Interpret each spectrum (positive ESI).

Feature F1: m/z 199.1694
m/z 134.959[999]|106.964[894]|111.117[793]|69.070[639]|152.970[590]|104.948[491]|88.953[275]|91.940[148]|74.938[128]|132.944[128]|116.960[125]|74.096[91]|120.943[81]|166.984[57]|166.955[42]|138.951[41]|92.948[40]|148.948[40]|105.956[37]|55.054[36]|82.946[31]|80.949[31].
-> Ion formula C12H23O2+; adduct and structure open. A better scan would help confirm this. Some main peaks are unassigned, so the spectrum may be mixed. The spectrum may be mixed. RT 15.0 min. CE 32.

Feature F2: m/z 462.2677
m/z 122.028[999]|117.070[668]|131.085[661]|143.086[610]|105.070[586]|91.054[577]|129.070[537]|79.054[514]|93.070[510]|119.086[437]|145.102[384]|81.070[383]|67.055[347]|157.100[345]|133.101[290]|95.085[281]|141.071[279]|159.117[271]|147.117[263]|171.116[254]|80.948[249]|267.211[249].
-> Small ions: 159.117 C12H15+, 147.117 C11H15+, 145.102 C11H13+, 133.101 C10H13+, 129.070 C10H9+, 119.086 C9H11+, 117.070 C9H9+, 105.070 C8H9+, 95.085 C7H11+, 93.070 C7H9+, 91.054 C7H7+, 81.070 C6H9+, 79.054 C6H7+, 67.055 C5H7+. Commonly read as 91.054 (benzyl or tropylium), though other structures fit. No formula scored well. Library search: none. RT 15.1 min. CE 32.

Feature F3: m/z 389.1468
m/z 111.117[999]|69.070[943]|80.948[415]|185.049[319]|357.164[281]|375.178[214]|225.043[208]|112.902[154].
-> Small ions: 111.117 C8H15+, 69.070 C5H9+. No formula scored well. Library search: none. RT 15.1 min. CE 32.

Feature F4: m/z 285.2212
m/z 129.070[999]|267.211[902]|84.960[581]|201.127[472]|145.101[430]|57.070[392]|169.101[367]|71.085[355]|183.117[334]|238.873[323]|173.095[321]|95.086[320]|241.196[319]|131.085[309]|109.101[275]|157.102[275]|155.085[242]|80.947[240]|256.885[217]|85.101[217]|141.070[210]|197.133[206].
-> Neutral losses: H2O to 267.211. Small ions: 157.102 C12H13+, 155.085 C12H11+, 141.070 C11H9+, 131.085 C10H11+, 129.070 C10H9+, 109.101 C8H13+, 95.086 C7H11+, 85.101 C6H13+, 71.085 C5H11+, 57.070 C4H9+. No formula scored well. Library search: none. The spectrum may be mixed. RT 14.9 min. CE 32.

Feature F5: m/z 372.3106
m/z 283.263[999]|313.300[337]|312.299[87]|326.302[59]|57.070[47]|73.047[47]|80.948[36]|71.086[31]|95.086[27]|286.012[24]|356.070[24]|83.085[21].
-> Ion formula C21H42NO4+; adduct and structure open. Class: Carboxylic acids and derivatives. A better scan would help confirm this. The spectrum may be mixed. RT 14.9 min. CE 32.
Annotated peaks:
  283.263: C18H35O2+ loss of C3H7NO2
  57.070: C4H9+

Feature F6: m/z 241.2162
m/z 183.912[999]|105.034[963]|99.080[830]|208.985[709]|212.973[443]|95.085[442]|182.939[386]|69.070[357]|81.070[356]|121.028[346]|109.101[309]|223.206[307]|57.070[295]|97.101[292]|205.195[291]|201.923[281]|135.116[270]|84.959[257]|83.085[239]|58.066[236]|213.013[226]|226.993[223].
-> Neutral losses: H2O to 223.206. Small ions: 109.101 C8H13+, 97.101 C7H13+, 95.085 C7H11+, 83.085 C6H11+, 81.070 C6H9+, 69.070 C5H9+, 57.070 C4H9+. No formula scored well. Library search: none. The spectrum may be mixed. RT 14.9 min. CE 32.

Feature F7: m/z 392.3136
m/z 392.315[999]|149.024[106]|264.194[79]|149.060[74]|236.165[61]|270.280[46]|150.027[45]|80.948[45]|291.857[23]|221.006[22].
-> Candidate ion formulas, none certain: C22H43NNaO3+ (53% of fragment height). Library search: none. RT 15.0 min. CE 32.

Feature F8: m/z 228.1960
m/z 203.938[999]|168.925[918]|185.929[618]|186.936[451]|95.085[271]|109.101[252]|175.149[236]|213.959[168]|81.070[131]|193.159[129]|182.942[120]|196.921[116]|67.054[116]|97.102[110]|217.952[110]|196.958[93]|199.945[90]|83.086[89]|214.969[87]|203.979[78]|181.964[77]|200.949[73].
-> Ion formula probably C13H26NO2+. The call may need more than this one scan. Some main peaks are unassigned, so the spectrum may be mixed. The spectrum may be mixed. RT 15.0 min. CE 32.

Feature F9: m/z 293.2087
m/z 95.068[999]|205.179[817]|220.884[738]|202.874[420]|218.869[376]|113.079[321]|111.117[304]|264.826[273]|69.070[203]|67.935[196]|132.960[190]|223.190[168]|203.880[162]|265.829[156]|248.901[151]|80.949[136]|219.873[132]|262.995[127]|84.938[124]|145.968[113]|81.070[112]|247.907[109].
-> Reads as inorganic or metal-containing ion. A better scan would help confirm this. The spectrum may be mixed. RT 15.0 min. CE 32.

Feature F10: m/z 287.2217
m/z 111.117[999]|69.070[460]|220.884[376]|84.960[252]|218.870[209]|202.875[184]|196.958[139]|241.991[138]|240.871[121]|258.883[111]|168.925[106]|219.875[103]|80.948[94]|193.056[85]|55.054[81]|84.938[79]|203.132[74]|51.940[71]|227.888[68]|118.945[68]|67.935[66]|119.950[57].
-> Likely 2,2,4-Trimethyl-1,3-pentadienol diisobutyrate, CC(C)C(=O)OCC(C)(C)C(OC(=O)C(C)C)C(C)C (C16H30O4, [M+H]+). RT 15.0 min. CE 32.

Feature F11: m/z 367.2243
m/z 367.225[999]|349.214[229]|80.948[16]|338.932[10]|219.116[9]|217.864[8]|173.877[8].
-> Ion formula probably C22H32NaO3+. RT 15.0 min. CE 32.
Annotated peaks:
  367.225: C22H32NaO3+ (precursor)
  349.214: C22H30NaO2+ loss of H2O

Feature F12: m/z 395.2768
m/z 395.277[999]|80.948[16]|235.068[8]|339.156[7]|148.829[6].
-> Ion formula probably C21H40NaO5+. Another ion of the same compound would help confirm this. RT 15.0 min. CE 32.

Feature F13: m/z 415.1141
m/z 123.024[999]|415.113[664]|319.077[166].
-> C26H17F2O3+; most likely C26H16F2O3 as [M+H]+. No structure assigned. Class: Benzene and substituted derivatives. RT 15.0 min. CE 32.
Annotated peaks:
  415.113: C26H17F2O3+ (precursor)
  123.024: C7H4FO+
Possible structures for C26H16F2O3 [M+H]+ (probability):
  O=C(c1ccc(F)cc1)c1ccc(Oc2ccc(C(=O)c3ccc(F)cc3)cc2)cc1, p=0.30
  O=C(c1ccc(Oc2ccc(C(=O)c3ccccc3F)cc2)cc1)c1ccccc1F, p=0.05
  O=C(c1ccc(Oc2ccc(C(=O)c3cccc(F)c3)cc2)cc1)c1cccc(F)c1, p=0.05
  O=C(c1ccc(F)cc1)c1ccccc1Oc1ccccc1C(=O)c1ccc(F)cc1, p=0.05
  O=C(c1ccccc1F)c1ccccc1Oc1ccccc1C(=O)c1ccccc1F, p=0.05
  other, p=0.50

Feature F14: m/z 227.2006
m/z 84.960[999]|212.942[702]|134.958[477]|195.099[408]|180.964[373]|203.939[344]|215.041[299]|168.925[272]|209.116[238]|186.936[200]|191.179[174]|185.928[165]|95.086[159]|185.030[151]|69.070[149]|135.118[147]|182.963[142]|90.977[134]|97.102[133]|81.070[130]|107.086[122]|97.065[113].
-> Ion formula probably C14H27O2+. A better scan would help confirm this. Some main peaks are unassigned, so the spectrum may be mixed. The spectrum may be mixed. RT 15.1 min. CE 32.

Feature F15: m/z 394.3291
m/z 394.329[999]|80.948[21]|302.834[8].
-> Ion formula C22H45NNaO3+; adduct and structure open. Another ion of the same compound would help confirm this. RT 15.0 min. CE 32.

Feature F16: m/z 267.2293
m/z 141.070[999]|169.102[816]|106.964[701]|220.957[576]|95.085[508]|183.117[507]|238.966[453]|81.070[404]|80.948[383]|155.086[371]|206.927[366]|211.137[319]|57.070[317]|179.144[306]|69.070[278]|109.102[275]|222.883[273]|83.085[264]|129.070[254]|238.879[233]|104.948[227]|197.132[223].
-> Small ions: 57.070 C4H9+. No formula scored well. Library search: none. The spectrum may be mixed. RT 14.9 min. CE 32.

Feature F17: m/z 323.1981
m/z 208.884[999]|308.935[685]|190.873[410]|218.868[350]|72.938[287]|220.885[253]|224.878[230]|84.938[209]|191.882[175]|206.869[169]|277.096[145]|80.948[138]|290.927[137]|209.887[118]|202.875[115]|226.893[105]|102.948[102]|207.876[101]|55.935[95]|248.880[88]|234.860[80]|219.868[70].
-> Ion formula probably C17H32KO3+. Another ion of the same compound would help confirm this. Some main peaks are unassigned, so the spectrum may be mixed. The spectrum may be mixed. RT 15.1 min. CE 32.

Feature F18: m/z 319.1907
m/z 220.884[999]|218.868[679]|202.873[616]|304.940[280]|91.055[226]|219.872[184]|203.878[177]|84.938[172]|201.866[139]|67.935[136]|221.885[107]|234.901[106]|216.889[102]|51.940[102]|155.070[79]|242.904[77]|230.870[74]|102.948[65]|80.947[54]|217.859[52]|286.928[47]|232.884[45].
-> Ion formula probably C19H27O4+. The spectrum may be mixed. RT 15.1 min. CE 32.

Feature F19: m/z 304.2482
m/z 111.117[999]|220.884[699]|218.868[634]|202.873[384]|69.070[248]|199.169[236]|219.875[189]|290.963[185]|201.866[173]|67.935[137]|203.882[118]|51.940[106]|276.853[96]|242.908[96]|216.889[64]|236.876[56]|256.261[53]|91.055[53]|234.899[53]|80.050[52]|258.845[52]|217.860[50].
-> Likely 2,2,4-Trimethyl-1,3-pentadienol diisobutyrate, CC(C)C(=O)OCC(C)(C)C(OC(=O)C(C)C)C(C)C (C16H30O4, [M+NH4]+). Some main peaks are unassigned, so the spectrum may be mixed. RT 15.0 min. CE 32.

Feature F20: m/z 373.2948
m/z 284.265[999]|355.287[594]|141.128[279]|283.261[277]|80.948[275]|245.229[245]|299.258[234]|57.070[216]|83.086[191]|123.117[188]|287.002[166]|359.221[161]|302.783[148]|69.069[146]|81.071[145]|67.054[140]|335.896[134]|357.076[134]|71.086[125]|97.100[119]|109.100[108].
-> Ion formula probably C21H41O5+. RT 15.1 min. CE 32.

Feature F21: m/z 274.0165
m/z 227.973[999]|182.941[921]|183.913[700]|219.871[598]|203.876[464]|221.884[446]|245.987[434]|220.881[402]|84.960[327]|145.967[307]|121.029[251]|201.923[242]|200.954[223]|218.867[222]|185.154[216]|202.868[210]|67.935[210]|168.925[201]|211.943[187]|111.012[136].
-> Reads as inorganic or metal-containing ion. RT 15.0 min. CE 32.

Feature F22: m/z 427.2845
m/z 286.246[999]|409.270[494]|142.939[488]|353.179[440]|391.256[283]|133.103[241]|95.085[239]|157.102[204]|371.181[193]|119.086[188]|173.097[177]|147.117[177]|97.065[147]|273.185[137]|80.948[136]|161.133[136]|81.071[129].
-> Ion formula probably C27H39O4+. RT 14.9 min. CE 32.

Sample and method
Organism: Homo sapiens
Instrument: Thermo Q Exactive HF-X Orbitrap
Sample metadata: clinical group: low semen quality; birth outcome: Not-live birth; material: seminal plasma; chromatography: Reversed phase; Acquity UPLC HSS T3 C18 (100 x 2.1mm, 1.8um); seminal quality: LSQ
Data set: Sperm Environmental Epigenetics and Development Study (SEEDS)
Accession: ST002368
